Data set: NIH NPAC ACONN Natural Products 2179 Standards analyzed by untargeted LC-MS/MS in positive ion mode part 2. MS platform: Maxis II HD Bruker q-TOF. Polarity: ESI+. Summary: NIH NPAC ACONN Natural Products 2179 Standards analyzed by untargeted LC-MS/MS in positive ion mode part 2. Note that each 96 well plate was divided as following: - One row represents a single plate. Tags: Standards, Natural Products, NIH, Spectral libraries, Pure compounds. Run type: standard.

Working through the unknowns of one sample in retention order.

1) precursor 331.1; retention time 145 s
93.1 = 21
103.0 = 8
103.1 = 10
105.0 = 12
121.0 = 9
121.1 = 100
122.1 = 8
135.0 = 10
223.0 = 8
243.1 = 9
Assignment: Tentative composition C18H19O6+. (p = 0.57)

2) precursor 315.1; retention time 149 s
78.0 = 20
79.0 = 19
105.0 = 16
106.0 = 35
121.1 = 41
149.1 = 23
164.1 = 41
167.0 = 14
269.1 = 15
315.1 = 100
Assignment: Tentative composition C17H19N2O4+. (p = 0.53)

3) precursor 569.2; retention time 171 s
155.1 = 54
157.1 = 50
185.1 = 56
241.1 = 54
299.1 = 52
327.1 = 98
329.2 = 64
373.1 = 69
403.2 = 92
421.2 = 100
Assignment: Tentative composition C31H37O10+. (p = 0.57)

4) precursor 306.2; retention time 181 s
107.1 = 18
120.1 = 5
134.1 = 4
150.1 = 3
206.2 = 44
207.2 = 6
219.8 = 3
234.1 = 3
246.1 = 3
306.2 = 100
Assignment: Tentative composition C19H32NO2+. (p = 0.60)

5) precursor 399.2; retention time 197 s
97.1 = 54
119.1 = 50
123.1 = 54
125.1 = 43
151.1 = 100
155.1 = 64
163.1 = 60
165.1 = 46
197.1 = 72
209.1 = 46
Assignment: Tentative composition C24H31O5+. (p = 0.59).
Structure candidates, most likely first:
Verrucosidinol, COc1c(C)c(C(C)(O)C(O)C(C)=CC(C)=CC2(C)OC(C)C3(C)OC23)oc(=O)c1C as [M+H-2H2O]+: 0.05
Resibufagin, CC12CCC3C(CCC4CC(O)CCC43C=O)C13OC3CC2c1ccc(=O)oc1 as [M+H]+: 0.05
Verrucosidin, COc1c(C)c(C2(C)OC2C(C)=CC(C)=CC2(C)OC(C)C3(C)OC23)oc(=O)c1C as [M+H-H2O]+: 0.03
other: 0.87

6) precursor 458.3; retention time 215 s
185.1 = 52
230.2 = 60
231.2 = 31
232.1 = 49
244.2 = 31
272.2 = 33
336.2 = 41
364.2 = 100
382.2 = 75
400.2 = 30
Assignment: Tentative composition C27H40NO5+. (p = 0.61)

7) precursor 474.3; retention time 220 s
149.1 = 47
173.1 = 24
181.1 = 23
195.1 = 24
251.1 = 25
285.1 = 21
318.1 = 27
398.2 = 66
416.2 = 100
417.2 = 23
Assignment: Tentative composition C27H40NO6+. A better scan would help confirm this. (p = 0.80)

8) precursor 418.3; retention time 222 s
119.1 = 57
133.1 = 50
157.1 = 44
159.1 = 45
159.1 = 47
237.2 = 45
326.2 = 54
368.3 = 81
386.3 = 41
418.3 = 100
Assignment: Tentatively COC1CC(=O)C23C(=O)NC(CC(C)C)C2C(C)C(C)=CC3C=C(C)CCCC1O (C25H39NO4, [M+H]+). (p = 0.52).
Structure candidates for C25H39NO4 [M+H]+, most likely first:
COC1CC(=O)C23C(=O)NC(CC(C)C)C2C(C)C(C)=CC3C=C(C)CCCC1O: 0.52
other: 0.48

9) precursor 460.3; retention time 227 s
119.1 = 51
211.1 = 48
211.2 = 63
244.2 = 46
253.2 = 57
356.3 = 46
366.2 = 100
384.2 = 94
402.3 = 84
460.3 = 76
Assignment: Tentative composition C27H42NO5+. (p = 0.60)

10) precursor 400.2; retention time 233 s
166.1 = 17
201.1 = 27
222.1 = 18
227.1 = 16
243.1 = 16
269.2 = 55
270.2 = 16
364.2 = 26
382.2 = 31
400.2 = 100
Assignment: Tentative composition C24H34NO4+. (p = 0.81).
Structure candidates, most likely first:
Aspochalasin B, CC1=CC2C=C(C)C(C)C3C(CC(C)C)NC(=O)C23C(=O)C=CC(=O)C(O)CC1 as [M+H]+: 0.19
Aspochalasin T, CC1=CC2C=C(C)C(C)C3C(CC(C)C)NC(=O)C23C(=O)CC(O)C(=O)C(O)CC1 as [M+H-H2O]+: 0.03
other: 0.78

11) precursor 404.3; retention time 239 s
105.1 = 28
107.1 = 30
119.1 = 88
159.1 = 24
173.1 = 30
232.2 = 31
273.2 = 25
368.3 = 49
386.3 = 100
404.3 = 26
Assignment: C24H38NO4+; most likely C24H37NO4 as [M+H]+. No structure assigned. (p = 0.72)

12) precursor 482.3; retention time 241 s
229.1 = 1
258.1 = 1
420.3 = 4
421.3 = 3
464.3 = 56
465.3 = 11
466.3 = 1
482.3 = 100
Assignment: Tentative composition C27H41NNaO5+. This ion alone may not settle the call. (p = 0.69)

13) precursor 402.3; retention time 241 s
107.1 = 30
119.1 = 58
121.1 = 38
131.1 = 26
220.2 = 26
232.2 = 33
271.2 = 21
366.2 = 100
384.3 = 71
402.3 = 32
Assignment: C24H36NO4+; most likely C24H35NO4 as [M+H]+. No structure assigned. (p = 0.84).
Structure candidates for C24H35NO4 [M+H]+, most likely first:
Aspochalasin D, CC1=CC2C=C(C)C(C)C3C(CC(C)C)N=C(O)C23C(=O)C=CC(O)C(O)CC1: 0.22
CC1=CC2C=C(C)C(C)C3C(CC(C)C)NC(=O)C23OC(=O)C=CCC(O)CC1: 0.10
Aspochalasin J, CC1=CC2C=C(C)C(C)C3C(CC(C)C)NC(=O)C23OC(=O)C=CC(O)CCC1: 0.09
Amiaspochalasin A, CC1=CC2C=CCC(C)C(O)C=CCC(=O)OC23C(=O)NC(CC(C)C)C3C1C: 0.03
other: 0.56

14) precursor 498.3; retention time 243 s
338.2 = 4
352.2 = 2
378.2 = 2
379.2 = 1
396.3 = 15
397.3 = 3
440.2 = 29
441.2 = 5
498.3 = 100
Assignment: [M+Na]+ of C27H41NO6, probably CC1=CC2C=C(C)C(C)C3C(CC(C)C)NC(=O)C23OC(=O)CC2OC(C)(C)OC2C(O)CC1. Class: Macrolides and analogues. (p = 0.83).
Structure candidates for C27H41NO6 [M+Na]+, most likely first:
CC1=CC2C=C(C)C(C)C3C(CC(C)C)NC(=O)C23OC(=O)CC2OC(C)(C)OC2C(O)CC1: 0.83
other: 0.17

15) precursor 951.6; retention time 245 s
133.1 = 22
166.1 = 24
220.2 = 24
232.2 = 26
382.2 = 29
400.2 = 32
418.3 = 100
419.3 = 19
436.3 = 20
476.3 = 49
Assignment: Tentative composition C54H83N2O12+. This ion alone may not settle the call. (p = 0.58)

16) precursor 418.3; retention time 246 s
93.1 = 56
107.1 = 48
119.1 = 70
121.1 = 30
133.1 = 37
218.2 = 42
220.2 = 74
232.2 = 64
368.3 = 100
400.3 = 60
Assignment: C25H40NO4+; most likely C25H39NO4 as [M+H]+. No structure assigned. (p = 0.78).
Structure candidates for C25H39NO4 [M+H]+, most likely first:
COC1CC(=O)C23C(=O)NC(CC(C)C)C2C(C)C(C)=CC3C=C(C)CCCC1O: 0.32
other: 0.68

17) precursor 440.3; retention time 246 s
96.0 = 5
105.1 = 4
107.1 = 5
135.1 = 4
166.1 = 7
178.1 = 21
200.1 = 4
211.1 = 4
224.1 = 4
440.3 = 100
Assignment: Tentative composition C25H39NNaO4+. A better scan would help confirm this.

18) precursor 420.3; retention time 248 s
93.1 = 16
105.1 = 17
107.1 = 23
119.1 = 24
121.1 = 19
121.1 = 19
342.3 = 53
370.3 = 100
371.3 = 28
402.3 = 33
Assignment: C25H42NO4+; most likely C25H41NO4 as [M+H]+. No structure assigned. (p = 0.80).
Structure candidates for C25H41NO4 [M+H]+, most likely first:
COC(=O)CCC(C)C1CCC2C3CCC4CC(O)CCC4(C)C3CC(=O)NC12C: 0.21
COC(=O)CCC(C)C1CCC2C3C(=NO)CC4CC(O)CCC4(C)C3CCC12C: 0.04
other: 0.75

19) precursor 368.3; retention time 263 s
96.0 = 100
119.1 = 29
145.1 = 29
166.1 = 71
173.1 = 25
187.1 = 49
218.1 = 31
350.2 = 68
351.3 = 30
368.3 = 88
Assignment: Tentative composition C24H34NO2+. (p = 0.83)

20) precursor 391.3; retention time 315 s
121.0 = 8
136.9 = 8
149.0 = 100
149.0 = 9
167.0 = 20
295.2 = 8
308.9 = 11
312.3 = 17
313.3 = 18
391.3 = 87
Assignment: C24H39O4+; most likely C24H38O4 as [M+H]+. No structure assigned. Class: Benzene and substituted derivatives. (p = 0.75)
